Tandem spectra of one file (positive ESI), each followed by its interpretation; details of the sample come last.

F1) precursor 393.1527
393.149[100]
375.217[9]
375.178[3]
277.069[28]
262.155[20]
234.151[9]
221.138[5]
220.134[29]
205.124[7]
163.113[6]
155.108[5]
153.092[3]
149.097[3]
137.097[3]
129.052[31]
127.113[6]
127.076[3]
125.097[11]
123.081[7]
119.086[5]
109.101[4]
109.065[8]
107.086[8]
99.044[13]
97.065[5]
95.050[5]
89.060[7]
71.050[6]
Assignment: Low-mass fragments fit 153.092 C9H13O2+, 149.097 C10H13O+, 137.097 C9H13O+, 127.113 C8H15O+, 125.097 C8H13O+, 123.081 C8H11O+, 119.086 C9H11+, 109.101 C8H13+, 109.065 C7H9O+, 107.086 C8H11+, 99.044 C5H7O2+, 97.065 C6H9O+, 95.050 C6H7O+, 89.060 C4H9O2+, 71.050 C4H7O+. Commonly read as 89.060 (polyethylene glycol unit), though other structures fit. Formula: undetermined. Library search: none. It comes off at 3.7 min.

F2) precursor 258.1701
258.171[5] = precursor
240.160[6] = C13H22NO3+ (loss of H2O)
222.149[6] = C13H20NO2+ (loss of 2 H2O)
213.205[6]
212.201[100]
199.149[6]
198.186[7]
198.150[8] = C11H20NO2+ (loss of C2H4O2)
155.107[97] = C9H15O2+
144.138[13] = C8H18NO+
137.096[24] = C9H13O+
119.086[18] = C9H11+
109.102[17] = C8H13+
107.086[6] = C8H11+
104.071[37] = C4H10NO2+
99.081[6] = C6H11O+
95.086[35] = C7H11+
93.070[14] = C7H9+
88.039[13] = C3H6NO2+
87.044[11] = C4H7O2+
86.060[46] = C4H8NO+
85.028[3]
83.049[3]
81.070[8] = C6H9+
71.050[3]
69.070[9] = C5H9+
67.055[8] = C5H7+
55.055[6] = C4H7+
Assignment: C13H24NO4+; most likely C13H23NO4 as [M+H]+. No structure assigned. It comes off at 3.7 min.

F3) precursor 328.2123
328.213[30] = precursor
310.237[100]
310.201[19] = C17H28NO4+ (loss of H2O)
292.227[40]
284.223[15] = C16H30NO3+ (loss of CO2)
274.216[13]
266.212[42] = C16H28NO2+ (loss of CH2O3)
230.102[17] = C10H16NO5+ (loss of C7H14)
212.092[25] = C10H14NO4+
194.081[17]
168.102[21] = C9H14NO2+
156.102[10] = C8H14NO2+
154.123[15] = C9H16NO+
142.123[18] = C8H16NO+
138.091[19] = C8H12NO+
111.081[14] = C7H11O+
109.101[12] = C8H13+
107.086[12] = C8H11+
99.081[13] = C6H11O+
99.044[12] = C5H7O2+
98.060[10] = C5H8NO+
96.081[13] = C6H10N+
95.086[17] = C7H11+
93.070[12] = C7H9+
83.049[9] = C5H7O+
81.070[13] = C6H9+
71.086[18] = C5H11+
67.055[13] = C5H7+
Assignment: Ion formula C17H30NO5+; adduct and structure open. A better scan would help confirm this. It comes off at 3.7 min.

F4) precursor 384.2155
384.210[33]
365.193[7]
267.122[11]
259.086[3]
201.149[8] = C11H21O3+
184.074[100] = C5H15NO4P+
167.070[8] = C9H11O3+
153.091[3]
149.096[3]
135.081[3]
125.096[3]
125.000[7] = C2H6O4P+
123.080[8] = C8H11O+
123.042[30]
109.102[3]
109.065[7] = C7H9O+
104.107[97] = C5H14NO+
99.044[10] = C5H7O2+
97.065[3]
95.086[6] = C7H11+
93.070[3]
89.060[3]
86.097[21] = C5H12N+
81.070[9] = C6H9+
80.023[3]
67.055[3]
60.081[3]
57.070[3]
Assignment: Tentatively the lipid LPC 8:0 (C16H34NO7P, [M+H]+). It comes off at 3.7 min.

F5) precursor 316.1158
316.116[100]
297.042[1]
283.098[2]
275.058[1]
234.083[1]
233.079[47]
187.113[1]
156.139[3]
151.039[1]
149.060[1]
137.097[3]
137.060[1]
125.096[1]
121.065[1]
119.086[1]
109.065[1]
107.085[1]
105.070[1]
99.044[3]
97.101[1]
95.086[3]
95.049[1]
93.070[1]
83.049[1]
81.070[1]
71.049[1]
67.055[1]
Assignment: Candidate ion formulas, none certain: C10H23NO8P+ (score 0.57, explains 89%). Under C10H23NO8P+: main product ions: 233.079 C6H18O7P+, 156.139 C9H18NO+, 137.097 C9H13O+, 99.044 C5H7O2+, 95.086 C7H11+. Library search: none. It comes off at 3.7 min.

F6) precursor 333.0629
333.064[100] = precursor
315.196[30]
315.160[12]
297.186[13]
189.128[12]
175.112[13]
167.071[12] = C9H11O3+
163.112[13]
161.096[26]
152.079[13]
151.076[38] = C9H11O2+
149.096[23] = C10H13O+
145.102[28]
137.060[48] = C8H9O2+
135.080[22] = C9H11O+
133.101[12] = C10H13+
125.097[12] = C8H13O+
123.080[22] = C8H11O+
121.065[22] = C8H9O+
119.086[13] = C9H11+
109.065[32] = C7H9O+
107.086[27] = C8H11+
105.070[12] = C8H9+
99.044[32] = C5H7O2+
95.086[31] = C7H11+
93.070[29] = C7H9+
85.065[22] = C5H9O+
81.070[25] = C6H9+
Assignment: [M+Na]+ of C12H14N4O4S, probably Sulfadimethoxine, COc1cc(NS(=O)(=O)c2ccc(N)cc2)nc(OC)n1. Likely class: Benzene and substituted derivatives. This ion alone may not settle the call. It comes off at 3.6 min.

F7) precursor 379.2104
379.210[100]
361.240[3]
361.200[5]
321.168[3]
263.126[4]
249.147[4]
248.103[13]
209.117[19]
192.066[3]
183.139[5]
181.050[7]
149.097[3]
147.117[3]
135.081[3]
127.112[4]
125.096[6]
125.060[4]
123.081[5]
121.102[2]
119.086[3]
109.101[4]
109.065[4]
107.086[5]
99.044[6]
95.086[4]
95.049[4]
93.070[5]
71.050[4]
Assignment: Losses from the precursor: H2O to 361.200. Low-mass fragments fit 149.097 C10H13O+, 147.117 C11H15+, 135.081 C9H11O+, 127.112 C8H15O+, 125.096 C8H13O+, 125.060 C7H9O2+, 123.081 C8H11O+, 121.102 C9H13+, 119.086 C9H11+, 109.101 C8H13+, 109.065 C7H9O+, 107.086 C8H11+, 99.044 C5H7O2+, 95.086 C7H11+, 95.049 C6H7O+, 93.070 C7H9+, 71.050 C4H7O+. Formula: undetermined. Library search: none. It comes off at 3.7 min.

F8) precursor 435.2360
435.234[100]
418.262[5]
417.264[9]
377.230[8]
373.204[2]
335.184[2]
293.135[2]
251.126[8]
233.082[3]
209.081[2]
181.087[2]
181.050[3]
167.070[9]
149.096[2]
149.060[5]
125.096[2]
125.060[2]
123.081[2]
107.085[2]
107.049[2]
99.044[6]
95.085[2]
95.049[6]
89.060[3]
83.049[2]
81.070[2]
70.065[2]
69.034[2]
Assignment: Low-mass fragments fit 149.096 C10H13O+, 125.096 C8H13O+, 125.060 C7H9O2+, 123.081 C8H11O+, 107.085 C8H11+, 107.049 C7H7O+, 99.044 C5H7O2+, 95.085 C7H11+, 95.049 C6H7O+, 89.060 C4H9O2+, 83.049 C5H7O+, 81.070 C6H9+, 70.065 C4H8N+, 69.034 C4H5O+. Commonly read as 89.060 (polyethylene glycol unit), 70.065 (proline immonium), though other structures fit. Formula: undetermined. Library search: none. It comes off at 3.7 min.

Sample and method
Mass spectrometer: Q Exactive
Method: C18 RP-UHPLC Q Exactive positive
Run type: blank
Data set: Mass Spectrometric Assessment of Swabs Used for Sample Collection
